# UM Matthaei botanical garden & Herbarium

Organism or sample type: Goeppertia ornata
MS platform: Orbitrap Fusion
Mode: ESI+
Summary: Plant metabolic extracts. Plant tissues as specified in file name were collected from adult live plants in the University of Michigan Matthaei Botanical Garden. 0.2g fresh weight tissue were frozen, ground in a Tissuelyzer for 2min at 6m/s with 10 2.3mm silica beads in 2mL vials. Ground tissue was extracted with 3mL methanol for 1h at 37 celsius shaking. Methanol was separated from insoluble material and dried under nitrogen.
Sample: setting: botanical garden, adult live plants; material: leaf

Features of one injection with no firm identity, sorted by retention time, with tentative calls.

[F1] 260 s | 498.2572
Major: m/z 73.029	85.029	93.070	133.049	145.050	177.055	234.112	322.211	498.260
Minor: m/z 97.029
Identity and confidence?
Small ions: 93.070 C7H9+, 85.029 C4H5O2+, 73.029 C3H5O2+.

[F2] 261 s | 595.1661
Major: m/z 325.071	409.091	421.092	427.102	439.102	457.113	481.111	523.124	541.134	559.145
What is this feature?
Losses from the precursor: 2 H2O to 559.145, 3 H2O to 541.134. Assigned ions: 559.145 C27H27O13+, 541.134 C27H25O12+. The ion is C27H31O15+.

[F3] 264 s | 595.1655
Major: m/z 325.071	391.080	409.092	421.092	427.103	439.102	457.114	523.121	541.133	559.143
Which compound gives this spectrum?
Losses from the precursor: 3 H2O to 541.133. The ion is C27H31O15+.

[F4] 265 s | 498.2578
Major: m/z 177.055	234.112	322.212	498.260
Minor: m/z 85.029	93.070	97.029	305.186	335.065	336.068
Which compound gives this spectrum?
Small ions: 97.029 C5H5O2+, 93.070 C7H9+, 85.029 C4H5O2+. Candidate ion formulas, none certain: C25H37N3NaO6+, score 0.14. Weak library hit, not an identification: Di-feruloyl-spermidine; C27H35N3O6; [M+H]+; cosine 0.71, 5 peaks.

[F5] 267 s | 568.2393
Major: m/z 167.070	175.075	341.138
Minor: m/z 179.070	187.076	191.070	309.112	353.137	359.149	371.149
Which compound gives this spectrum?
Main product ions: 341.138 C20H21O5+, 175.075 C11H11O2+, 167.070 C9H11O3+. Tentatively Scorzonoside, COc1cc(C2Oc3c(OC)cc(C=CCO)cc3C2CO)cc(OC)c1OC1OC(CO)C(O)C(O)C1O or a related isomer (C27H34O12, [M+NH4]+). Class: 2-arylbenzofuran flavonoids.
Possible structures for C27H34O12 [M+NH4]+ (probability): Scorzonoside, COc1cc(C2Oc3c(OC)cc(C=CCO)cc3C2CO)cc(OC)c1OC1OC(CO)C(O)C(O)C1O (0.13) | COc1cc(C2Oc3c(OC)cc(C=CCO)cc3C2COC2OC(CO)C(O)C(O)C2O)cc(OC)c1O (0.04) | other (0.83)

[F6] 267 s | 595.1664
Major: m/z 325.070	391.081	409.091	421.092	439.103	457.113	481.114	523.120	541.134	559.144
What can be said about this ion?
Losses from the precursor: 3 H2O to 541.134. Main product ions: 559.144 C27H27O13+, 541.134 C27H25O12+, 481.114 C25H21O10+, 457.113 C23H21O10+. The ion is C27H31O15+.

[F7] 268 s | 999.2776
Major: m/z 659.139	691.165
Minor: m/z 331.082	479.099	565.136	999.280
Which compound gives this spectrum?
Tentative composition C45H52NaO24+. This ion alone may not settle the call.

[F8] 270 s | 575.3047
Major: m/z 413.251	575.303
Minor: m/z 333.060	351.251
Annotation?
Fragment formulas: 413.251 C20H38NaO7+, 351.251 C19H36NaO4+. Likely formula C26H48O12 ([M+Na]+, ion C26H48NaO12+).

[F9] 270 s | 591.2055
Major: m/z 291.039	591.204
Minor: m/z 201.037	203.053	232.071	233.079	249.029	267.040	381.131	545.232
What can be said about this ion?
Tentative composition C27H36NaO13+. A better scan would help confirm this.

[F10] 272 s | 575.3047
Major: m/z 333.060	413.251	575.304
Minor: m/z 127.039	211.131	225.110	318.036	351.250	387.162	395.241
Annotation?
Fragment formulas: 413.251 C20H38NaO7+, 351.250 C19H36NaO4+. Likely formula C26H48O12 ([M+Na]+, ion C26H48NaO12+).

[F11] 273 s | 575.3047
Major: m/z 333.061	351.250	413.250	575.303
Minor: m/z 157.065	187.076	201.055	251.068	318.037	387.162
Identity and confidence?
Assigned ions: 413.250 C20H38NaO7+, 351.250 C19H36NaO4+, 201.055 C12H9O3+, 157.065 C11H9O+. Likely formula C26H48O12 ([M+Na]+, ion C26H48NaO12+).

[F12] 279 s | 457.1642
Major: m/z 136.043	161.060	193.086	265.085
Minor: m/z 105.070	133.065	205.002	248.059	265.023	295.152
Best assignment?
Likely formula C28H24O6 ([M+H]+, ion C28H25O6+). A better scan would help confirm this.

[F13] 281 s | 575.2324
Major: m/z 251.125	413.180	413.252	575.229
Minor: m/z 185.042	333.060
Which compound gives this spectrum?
Losses from the precursor: C6H10O5 to 413.180. Likely formula C24H40O14 ([M+Na]+, ion C24H40NaO14+). A better scan would help confirm this.

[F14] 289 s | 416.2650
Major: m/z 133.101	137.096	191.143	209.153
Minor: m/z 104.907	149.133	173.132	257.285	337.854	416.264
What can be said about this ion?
Assigned ions: 209.153 C13H21O2+, 191.143 C13H19O+, 137.096 C9H13O+, 133.101 C10H13+. Likely formula C21H34O7 ([M+NH4]+, ion C21H38NO7+).

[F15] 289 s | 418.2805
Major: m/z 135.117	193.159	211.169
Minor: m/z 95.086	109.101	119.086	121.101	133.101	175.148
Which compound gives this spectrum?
Peaks explained: 211.169 C13H23O2+, 193.159 C13H21O+, 135.117 C10H15+. Likely formula C21H36O7 ([M+NH4]+, ion C21H40NO7+).

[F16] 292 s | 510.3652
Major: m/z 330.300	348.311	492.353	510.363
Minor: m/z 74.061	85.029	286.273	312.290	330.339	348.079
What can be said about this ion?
Assigned ions: 348.311 C19H42NO4+, 330.300 C19H40NO3+. Tentative composition C25H52NO9+.

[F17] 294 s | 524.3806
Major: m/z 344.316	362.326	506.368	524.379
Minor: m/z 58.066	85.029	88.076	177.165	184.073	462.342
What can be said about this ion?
Fragment formulas: 506.368 C26H52NO8+, 462.342 C24H48NO7+, 362.326 C20H44NO4+, 344.316 C20H42NO3+, 88.076 C4H10NO+, 58.066 C3H8N+. Tentative composition C26H54NO9+.

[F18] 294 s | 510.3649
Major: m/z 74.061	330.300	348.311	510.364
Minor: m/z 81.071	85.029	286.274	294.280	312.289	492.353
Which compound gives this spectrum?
Fragment formulas: 348.311 C19H42NO4+, 330.300 C19H40NO3+, 74.061 C3H8NO+. Tentative composition C25H52NO9+.

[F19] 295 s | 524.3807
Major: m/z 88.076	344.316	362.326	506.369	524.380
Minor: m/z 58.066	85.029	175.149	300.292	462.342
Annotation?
Fragments: 506.369 C26H52NO8+, 362.326 C20H44NO4+, 344.316 C20H42NO3+, 88.076 C4H10NO+. Tentative composition C26H54NO9+.

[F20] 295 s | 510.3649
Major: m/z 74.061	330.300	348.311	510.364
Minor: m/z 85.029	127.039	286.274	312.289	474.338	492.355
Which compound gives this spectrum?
Losses from the precursor: H2O to 492.355. Tentative composition C25H52NO9+.

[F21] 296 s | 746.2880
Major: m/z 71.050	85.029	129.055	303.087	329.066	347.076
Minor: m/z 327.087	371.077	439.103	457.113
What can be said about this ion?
Small ions: 129.055 C6H9O3+, 85.029 C4H5O2+, 71.050 C4H7O+.

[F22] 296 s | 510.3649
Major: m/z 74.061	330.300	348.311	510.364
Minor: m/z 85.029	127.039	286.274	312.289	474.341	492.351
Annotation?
Peaks explained: 348.311 C19H42NO4+, 330.300 C19H40NO3+. Tentative composition C25H52NO9+.

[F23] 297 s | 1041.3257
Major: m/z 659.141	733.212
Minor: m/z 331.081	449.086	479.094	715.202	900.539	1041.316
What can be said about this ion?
Likely formula C25H28O12 ([2M+H]+, ion C50H57O24+). This ion alone may not settle the call.

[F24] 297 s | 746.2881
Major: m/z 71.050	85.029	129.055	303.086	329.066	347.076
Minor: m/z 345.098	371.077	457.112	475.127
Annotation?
Small ions: 129.055 C6H9O3+, 85.029 C4H5O2+, 71.050 C4H7O+.

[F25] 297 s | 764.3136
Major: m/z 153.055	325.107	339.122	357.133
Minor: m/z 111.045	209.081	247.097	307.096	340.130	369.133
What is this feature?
Fragment formulas: 325.107 C19H17O5+, 153.055 C8H9O3+. Tentatively COc1cc(C(O)C(CO)Oc2c(OC)cc(C3Oc4c(OC)cc(C=CCO)cc4C3COC3OC(CO)C(O)C(O)C3O)cc2OC)ccc1O or a related isomer (C37H46O16, [M+NH4]+). Class: 2-arylbenzofuran flavonoids.
Possible structures for C37H46O16 [M+NH4]+ (probability): COc1cc(C(O)C(CO)Oc2c(OC)cc(C3Oc4c(OC)cc(C=CCO)cc4C3COC3OC(CO)C(O)C(O)C3O)cc2OC)ccc1O (0.13) | COc1cc(C(O)C(CO)Oc2c(OC)cc(C3Oc4c(OC)cc(C=CCO)cc4C3CO)cc2OC)ccc1OC1OC(CO)C(O)C(O)C1O (in silico) (0.03) | other (0.84)

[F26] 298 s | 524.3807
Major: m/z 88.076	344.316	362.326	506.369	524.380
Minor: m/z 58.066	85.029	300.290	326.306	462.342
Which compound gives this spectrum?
Fragments: 506.369 C26H52NO8+, 362.326 C20H44NO4+. Tentative composition C26H54NO9+.

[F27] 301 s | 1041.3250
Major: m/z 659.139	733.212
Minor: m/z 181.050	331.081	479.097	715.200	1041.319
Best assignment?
Likely formula C25H28O12 ([2M+H]+, ion C50H57O24+). This ion alone may not settle the call.

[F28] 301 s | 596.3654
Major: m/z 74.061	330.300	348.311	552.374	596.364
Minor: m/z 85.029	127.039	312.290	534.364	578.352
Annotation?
Fragment formulas: 552.374 C27H54NO10+, 348.311 C19H42NO4+, 330.300 C19H40NO3+, 74.061 C3H8NO+. Likely formula C28H53NO12 ([M+H]+, ion C28H54NO12+).

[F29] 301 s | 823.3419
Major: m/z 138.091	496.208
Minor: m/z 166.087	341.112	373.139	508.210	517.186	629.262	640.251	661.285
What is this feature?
Likely formula C41H50N4O14 ([M+H]+, ion C41H51N4O14+). Class: Tetrapyrroles and derivatives. A better scan would help confirm this.

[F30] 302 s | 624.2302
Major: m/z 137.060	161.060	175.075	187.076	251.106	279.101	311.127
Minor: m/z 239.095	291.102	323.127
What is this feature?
Fragment formulas: 311.127 C19H19O4+, 137.060 C8H9O2+. Likely formula C29H34O14 ([M+NH4]+, ion C29H38NO14+). Class: 2-arylbenzofuran flavonoids.
Possible structures for C29H34O14 [M+NH4]+ (probability): COc1cc(C2Oc3c(OC)cc(C=CCOC4OC(COC(=O)CC(=O)O)C(O)C(O)C4O)cc3C2CO)ccc1O (in silico) (0.10) | other (0.90)
